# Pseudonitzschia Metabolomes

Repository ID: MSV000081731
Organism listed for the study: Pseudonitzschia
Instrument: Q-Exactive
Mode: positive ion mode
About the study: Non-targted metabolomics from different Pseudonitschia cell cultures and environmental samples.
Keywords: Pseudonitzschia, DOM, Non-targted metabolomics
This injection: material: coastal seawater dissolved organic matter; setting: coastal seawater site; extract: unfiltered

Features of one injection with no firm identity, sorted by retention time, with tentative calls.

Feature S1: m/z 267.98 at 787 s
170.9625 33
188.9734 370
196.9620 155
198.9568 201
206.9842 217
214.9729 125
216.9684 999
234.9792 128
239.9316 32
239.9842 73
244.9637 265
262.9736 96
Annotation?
Reads as inorganic or metal-containing ion. Estimated probability 0.65.

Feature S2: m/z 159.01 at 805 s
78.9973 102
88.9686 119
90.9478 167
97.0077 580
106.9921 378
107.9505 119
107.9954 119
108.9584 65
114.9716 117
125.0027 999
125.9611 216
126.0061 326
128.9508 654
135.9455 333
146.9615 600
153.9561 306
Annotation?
Reads as calcium adduct ion (CaC6H5N3+). Estimated probability 0.62.

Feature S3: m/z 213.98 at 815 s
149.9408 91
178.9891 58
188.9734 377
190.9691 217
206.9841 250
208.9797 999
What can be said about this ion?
Reads as inorganic or metal-containing ion. Estimated probability 0.80.
